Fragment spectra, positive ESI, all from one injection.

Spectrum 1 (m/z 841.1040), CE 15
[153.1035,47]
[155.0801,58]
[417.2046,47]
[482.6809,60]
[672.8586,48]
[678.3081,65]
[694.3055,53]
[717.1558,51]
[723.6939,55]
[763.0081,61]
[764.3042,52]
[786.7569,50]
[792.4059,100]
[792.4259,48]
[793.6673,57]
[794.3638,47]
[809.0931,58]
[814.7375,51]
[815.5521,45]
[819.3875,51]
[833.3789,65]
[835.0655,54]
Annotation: Likely multiply charged ion. This ion alone may not settle the call. Estimated probability 0.90. The spectrum may be mixed. Observed at 505 s.

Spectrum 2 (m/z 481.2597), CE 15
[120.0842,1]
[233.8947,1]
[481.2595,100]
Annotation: Tentative composition C20H42NaO11+. This ion alone may not settle the call. Observed at 479 s.

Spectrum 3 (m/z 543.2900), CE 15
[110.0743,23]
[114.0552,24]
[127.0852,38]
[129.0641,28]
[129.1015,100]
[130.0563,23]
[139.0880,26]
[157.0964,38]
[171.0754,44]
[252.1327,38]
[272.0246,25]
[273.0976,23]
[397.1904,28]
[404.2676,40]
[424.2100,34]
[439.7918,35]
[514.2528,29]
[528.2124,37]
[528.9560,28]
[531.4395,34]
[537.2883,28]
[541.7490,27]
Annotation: Low-mass fragments fit 114.0552 C5H8NO2+. The spectrum may be mixed. Observed at 497 s.

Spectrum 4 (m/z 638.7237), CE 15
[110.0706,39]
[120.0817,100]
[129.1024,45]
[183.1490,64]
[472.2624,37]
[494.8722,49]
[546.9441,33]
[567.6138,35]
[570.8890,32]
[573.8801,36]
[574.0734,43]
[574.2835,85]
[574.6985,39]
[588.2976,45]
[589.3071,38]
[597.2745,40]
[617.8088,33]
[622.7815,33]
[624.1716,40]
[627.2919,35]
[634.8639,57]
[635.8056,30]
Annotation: Low-mass fragments fit 120.0817 C8H10N+, 110.0706 C5H8N3+. The spectrum may be mixed. Observed at 536 s.

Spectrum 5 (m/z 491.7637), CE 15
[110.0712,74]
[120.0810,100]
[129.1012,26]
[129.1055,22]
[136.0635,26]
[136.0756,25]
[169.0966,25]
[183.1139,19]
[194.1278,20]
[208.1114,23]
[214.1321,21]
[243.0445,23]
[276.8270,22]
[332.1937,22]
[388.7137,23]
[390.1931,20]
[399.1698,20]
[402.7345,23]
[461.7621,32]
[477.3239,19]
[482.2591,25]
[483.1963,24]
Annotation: Low-mass fragments fit 120.0810 C8H10N+, 110.0712 C5H8N3+. The spectrum may be mixed. Observed at 441 s.

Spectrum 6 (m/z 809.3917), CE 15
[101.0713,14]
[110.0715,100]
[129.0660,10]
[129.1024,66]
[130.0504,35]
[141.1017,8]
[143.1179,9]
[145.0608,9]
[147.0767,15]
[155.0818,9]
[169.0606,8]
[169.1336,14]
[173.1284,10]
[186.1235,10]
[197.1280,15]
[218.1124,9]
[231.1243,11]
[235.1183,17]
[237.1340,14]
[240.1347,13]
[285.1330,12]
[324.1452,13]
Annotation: Low-mass fragments fit 169.0606 C7H9N2O3+, 147.0767 C5H11N2O3+, 145.0608 C5H9N2O3+, 130.0504 C5H8NO3+, 129.0660 C5H9N2O2+, 101.0713 C4H9N2O+. The spectrum may be mixed. Observed at 583 s.

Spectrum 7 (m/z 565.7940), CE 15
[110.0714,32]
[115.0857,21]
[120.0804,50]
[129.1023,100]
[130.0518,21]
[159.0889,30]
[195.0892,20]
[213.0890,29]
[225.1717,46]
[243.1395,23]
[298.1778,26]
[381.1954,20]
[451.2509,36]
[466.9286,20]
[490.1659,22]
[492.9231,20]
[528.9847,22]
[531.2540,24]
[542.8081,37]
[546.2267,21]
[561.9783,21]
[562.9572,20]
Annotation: Low-mass fragments fit 120.0804 C8H10N+. The spectrum may be mixed. Observed at 484 s.

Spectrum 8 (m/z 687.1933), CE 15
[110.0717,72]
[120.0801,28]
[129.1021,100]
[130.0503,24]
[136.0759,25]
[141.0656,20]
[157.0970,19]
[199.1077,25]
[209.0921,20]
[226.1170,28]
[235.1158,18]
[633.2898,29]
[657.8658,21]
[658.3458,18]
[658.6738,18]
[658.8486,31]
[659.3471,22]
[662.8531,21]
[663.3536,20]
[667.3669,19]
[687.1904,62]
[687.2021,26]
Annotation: Low-mass fragments fit 141.0656 C6H9N2O2+, 130.0503 C5H8NO3+, 120.0801 C8H10N+. The spectrum may be mixed. Observed at 578 s.

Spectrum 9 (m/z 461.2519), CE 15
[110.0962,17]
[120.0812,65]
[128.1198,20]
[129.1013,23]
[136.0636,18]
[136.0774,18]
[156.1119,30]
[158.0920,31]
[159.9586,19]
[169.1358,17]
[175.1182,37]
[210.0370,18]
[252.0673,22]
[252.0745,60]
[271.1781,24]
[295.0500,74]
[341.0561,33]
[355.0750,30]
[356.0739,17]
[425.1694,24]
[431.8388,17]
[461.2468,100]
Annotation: Low-mass fragments fit 158.0920 C6H12N3O2+, 120.0812 C8H10N+, 110.0962 C7H12N+. The spectrum may be mixed. Observed at 411 s.

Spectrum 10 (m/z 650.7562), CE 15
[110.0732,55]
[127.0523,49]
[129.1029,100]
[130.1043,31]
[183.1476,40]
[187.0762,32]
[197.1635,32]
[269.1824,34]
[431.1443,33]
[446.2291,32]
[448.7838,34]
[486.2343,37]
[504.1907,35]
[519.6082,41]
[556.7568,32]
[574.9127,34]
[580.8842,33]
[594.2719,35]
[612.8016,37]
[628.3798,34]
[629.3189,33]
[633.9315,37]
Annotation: Low-mass fragments fit 129.1029 C6H13N2O+. The spectrum may be mixed. Observed at 551 s.

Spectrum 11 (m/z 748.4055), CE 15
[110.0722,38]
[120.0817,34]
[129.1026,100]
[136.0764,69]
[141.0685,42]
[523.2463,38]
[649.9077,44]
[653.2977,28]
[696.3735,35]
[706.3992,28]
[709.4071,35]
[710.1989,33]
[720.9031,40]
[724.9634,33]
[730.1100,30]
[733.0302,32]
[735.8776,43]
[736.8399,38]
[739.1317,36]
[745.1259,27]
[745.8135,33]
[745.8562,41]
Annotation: Low-mass fragments fit 136.0764 C8H10NO+, 129.1026 C6H13N2O+, 120.0817 C8H10N+. The spectrum may be mixed. Observed at 568 s.

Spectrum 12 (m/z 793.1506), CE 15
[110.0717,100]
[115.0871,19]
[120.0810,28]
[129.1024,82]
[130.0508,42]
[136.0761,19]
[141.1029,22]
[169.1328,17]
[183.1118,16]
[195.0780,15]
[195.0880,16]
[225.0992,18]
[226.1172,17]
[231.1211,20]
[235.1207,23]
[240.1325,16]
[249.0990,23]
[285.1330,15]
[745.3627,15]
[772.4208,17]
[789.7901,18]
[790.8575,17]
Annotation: Low-mass fragments fit 141.1029 C7H13N2O+, 136.0761 C8H10NO+, 130.0508 C5H8NO3+, 120.0810 C8H10N+, 115.0871 C5H11N2O+. The spectrum may be mixed. Observed at 581 s.

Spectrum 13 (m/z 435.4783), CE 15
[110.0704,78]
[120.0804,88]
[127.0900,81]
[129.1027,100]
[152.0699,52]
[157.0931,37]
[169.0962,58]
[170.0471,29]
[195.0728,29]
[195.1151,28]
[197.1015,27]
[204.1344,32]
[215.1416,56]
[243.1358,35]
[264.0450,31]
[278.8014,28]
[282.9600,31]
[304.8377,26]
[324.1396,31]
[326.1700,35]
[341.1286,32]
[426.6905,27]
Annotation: Low-mass fragments fit 129.1027 C6H13N2O+, 120.0804 C8H10N+. The spectrum may be mixed. Observed at 489 s.

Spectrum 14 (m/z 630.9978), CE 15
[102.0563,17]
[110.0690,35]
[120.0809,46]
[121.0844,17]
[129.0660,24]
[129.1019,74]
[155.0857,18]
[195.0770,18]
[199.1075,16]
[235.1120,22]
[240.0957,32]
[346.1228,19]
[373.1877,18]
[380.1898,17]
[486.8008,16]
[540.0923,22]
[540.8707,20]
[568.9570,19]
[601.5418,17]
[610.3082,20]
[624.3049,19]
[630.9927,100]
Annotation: Low-mass fragments fit 155.0857 C12H11+, 129.0660 C5H9N2O2+, 120.0809 C8H10N+. The spectrum may be mixed. Observed at 538 s.

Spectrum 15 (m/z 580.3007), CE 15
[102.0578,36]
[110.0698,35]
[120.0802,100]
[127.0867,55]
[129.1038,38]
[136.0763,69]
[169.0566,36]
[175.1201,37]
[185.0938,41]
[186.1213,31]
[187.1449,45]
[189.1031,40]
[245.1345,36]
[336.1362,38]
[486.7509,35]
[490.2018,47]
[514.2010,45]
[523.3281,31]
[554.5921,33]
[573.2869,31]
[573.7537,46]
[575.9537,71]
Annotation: Low-mass fragments fit 136.0763 C8H10NO+, 120.0802 C8H10N+. The spectrum may be mixed. Observed at 488 s.

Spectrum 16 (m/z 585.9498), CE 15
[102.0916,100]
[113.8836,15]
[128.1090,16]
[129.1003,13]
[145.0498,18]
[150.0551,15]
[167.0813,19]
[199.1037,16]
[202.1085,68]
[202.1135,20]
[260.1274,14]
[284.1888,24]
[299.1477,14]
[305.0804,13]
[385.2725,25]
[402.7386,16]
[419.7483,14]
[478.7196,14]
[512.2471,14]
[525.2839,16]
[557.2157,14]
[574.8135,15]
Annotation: Unassigned. The spectrum may be mixed. Observed at 378 s.

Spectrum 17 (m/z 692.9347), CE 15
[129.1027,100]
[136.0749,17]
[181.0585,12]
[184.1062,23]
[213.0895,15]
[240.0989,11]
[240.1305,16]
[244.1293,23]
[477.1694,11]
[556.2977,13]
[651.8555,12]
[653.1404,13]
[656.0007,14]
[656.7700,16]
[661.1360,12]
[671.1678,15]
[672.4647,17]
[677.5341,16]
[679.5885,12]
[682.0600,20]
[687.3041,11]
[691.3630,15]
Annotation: Low-mass fragments fit 129.1027 C6H13N2O+. The spectrum may be mixed. Observed at 468 s.

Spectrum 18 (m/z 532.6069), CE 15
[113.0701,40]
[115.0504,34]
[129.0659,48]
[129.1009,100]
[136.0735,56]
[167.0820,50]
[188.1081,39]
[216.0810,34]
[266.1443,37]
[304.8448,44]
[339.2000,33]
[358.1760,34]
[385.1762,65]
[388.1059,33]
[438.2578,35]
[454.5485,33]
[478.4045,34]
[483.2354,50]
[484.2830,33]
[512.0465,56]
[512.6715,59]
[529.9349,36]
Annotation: Low-mass fragments fit 129.0659 C5H9N2O2+, 115.0504 C4H7N2O2+. The spectrum may be mixed. Observed at 540 s.

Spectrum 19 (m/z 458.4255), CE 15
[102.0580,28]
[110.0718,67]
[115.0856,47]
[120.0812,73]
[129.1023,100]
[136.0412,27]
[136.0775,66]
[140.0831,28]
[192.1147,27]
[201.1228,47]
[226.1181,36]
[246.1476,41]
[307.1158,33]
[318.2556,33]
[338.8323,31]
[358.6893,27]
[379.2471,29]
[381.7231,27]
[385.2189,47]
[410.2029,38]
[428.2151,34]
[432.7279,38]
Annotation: Low-mass fragments fit 120.0812 C8H10N+. The spectrum may be mixed. Observed at 416 s.

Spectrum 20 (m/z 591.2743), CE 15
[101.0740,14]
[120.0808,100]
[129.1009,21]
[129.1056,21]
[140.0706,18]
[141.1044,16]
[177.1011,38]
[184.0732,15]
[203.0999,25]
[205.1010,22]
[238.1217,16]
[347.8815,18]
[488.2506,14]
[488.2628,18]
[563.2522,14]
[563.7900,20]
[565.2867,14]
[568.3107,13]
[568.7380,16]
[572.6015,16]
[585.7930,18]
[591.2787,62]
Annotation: Low-mass fragments fit 120.0808 C8H10N+. The spectrum may be mixed. Observed at 380 s.

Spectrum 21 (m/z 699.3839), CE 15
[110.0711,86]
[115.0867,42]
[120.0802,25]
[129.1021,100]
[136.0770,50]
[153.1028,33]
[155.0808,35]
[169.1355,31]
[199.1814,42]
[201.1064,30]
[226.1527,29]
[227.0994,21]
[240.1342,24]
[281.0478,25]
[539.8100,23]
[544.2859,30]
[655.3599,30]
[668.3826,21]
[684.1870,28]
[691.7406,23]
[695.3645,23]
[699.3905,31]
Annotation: Low-mass fragments fit 153.1028 C8H13N2O+, 120.0802 C8H10N+, 115.0867 C5H11N2O+, 110.0711 C5H8N3+. Formula candidates: C42H50F3N4O2+ (79% of fragment height); C37H50F3N6O4+ (79% of fragment height). The spectrum may be mixed. Observed at 578 s.

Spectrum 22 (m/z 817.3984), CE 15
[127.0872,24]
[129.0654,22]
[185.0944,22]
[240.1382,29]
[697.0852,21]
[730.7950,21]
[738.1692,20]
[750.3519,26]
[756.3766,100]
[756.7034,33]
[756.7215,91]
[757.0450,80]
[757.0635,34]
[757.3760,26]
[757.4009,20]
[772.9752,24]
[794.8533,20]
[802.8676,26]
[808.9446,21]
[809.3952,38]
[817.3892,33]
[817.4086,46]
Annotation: Low-mass fragments fit 129.0654 C5H9N2O2+, 127.0872 C6H11N2O+. The spectrum may be mixed. Observed at 514 s.

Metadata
Instrument: Waters SYNAPT G2-S
